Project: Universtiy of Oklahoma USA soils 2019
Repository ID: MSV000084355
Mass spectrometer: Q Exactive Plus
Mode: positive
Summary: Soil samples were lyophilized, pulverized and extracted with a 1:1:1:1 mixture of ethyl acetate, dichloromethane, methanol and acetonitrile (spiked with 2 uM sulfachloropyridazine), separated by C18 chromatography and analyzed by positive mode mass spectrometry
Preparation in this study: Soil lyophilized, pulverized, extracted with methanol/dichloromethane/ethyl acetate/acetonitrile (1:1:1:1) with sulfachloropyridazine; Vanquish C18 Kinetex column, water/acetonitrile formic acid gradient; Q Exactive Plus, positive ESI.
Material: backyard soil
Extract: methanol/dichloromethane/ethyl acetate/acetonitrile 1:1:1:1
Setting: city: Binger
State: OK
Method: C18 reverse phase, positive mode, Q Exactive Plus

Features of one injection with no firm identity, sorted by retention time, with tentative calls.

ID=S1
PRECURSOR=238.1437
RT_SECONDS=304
[108.0811,2]
[109.0650,12] C7H9O+
[119.0855,5] C9H11+
[136.1120,16] C9H14N+
[137.0960,5] C9H13O+
[148.0751,4] C9H10NO+ (loss of C4H10O2)
[178.1226,100] C11H16NO+ (loss of C2H4O2)
[238.1434,83] C13H20NO3+ precursor
//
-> Ion C13H20NO3+, likely [M+H]+ of C13H19NO3; structure open. Class: Azoles. Confidence 0.87.

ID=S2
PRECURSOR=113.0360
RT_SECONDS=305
[57.0706,1]
[67.0547,1]
[68.0501,3]
[69.0340,23]
[70.0293,41] C3H4NO+ (loss of HNCO)
[90.0011,3]
[95.0242,2] C4H3N2O+ (loss of H2O)
[96.0083,22] C4H2NO2+ (loss of NH3)
[113.0347,100] C4H5N2O2+ precursor
//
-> [M+H]+ of C4H4N2O2; best candidate, uncertain: Uracil, O=c1cc[nH]c(=O)[nH]1. Confidence 0.52.
Structure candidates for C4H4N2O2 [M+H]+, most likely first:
- Uracil, O=c1cc[nH]c(=O)[nH]1 0.52
- not listed 0.48

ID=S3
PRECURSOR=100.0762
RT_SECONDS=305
[55.0550,45] C4H7+ (loss of CH3NO)
[57.0706,32] C4H9+ (loss of HNCO)
[58.9614,10]
[72.0449,8] C3H6NO+ (loss of C2H4)
[72.0813,10] C4H10N+ (loss of CO)
[82.0293,8]
[83.0133,12]
[83.0496,29] C5H7O+ (loss of NH3)
[83.0858,17]
[100.0760,100] C5H10NO+ precursor
//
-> Ion C5H10NO+, likely [M+H]+ of C5H9NO; structure open. Confidence 0.72.

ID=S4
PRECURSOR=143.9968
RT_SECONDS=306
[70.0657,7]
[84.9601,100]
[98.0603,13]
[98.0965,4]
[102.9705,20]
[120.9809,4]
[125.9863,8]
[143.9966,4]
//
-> Reads as calcium adduct ion (CaC3H6NO3+). Confidence 0.58.

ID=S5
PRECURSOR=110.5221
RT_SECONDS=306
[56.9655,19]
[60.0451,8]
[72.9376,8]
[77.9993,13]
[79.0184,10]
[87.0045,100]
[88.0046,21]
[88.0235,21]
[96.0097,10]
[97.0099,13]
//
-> Unassigned.

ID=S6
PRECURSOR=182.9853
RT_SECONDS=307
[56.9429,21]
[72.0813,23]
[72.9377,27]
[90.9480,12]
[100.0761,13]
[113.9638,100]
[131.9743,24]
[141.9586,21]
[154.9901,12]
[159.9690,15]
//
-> Reads as iron adduct ion (FeC5H7N2O2+). Confidence 0.82.

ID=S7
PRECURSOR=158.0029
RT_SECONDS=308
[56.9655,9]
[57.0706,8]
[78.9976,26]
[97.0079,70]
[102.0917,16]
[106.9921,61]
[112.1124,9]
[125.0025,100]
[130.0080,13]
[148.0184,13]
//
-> Mass differences fit CO to 130.0080.

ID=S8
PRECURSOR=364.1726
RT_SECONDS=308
[84.9601,4]
[138.1275,4] C9H16N+
[162.1277,4] C11H16N+
[180.1377,10] C11H18NO+
[294.8997,3]
[304.1516,45] C15H23NNaO4+ (loss of C2H4O2)
[312.9115,3]
[322.8965,13]
[340.9080,21]
[364.1721,100] C17H27NNaO6+ precursor
//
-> Tentative composition C17H27NNaO6+. Confidence 0.68.

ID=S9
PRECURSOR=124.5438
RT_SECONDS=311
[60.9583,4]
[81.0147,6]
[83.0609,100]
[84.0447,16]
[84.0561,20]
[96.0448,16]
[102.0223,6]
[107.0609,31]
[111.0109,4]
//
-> No annotation.

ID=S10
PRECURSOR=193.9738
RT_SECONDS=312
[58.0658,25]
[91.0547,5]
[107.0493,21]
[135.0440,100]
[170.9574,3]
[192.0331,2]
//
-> No annotation.

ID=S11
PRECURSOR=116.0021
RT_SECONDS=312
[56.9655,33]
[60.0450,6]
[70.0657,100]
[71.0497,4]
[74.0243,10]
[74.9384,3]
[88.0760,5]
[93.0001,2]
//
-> Unassigned.

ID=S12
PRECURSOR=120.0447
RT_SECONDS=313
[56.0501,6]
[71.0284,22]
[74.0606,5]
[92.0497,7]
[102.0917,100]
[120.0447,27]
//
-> Tentative composition C7H6NO+. The call may need more than this one scan.

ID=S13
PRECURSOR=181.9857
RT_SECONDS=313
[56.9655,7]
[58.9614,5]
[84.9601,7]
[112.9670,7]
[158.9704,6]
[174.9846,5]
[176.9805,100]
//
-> Likely inorganic or metal-containing ion. Confidence 0.80.

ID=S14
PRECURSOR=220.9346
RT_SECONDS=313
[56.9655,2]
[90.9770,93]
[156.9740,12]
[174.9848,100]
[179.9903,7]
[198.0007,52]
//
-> Likely inorganic or metal-containing ion. Confidence 0.80.

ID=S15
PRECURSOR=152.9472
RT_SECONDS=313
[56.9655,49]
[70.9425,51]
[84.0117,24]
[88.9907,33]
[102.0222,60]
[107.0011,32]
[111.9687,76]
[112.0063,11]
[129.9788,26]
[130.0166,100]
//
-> Unassigned.
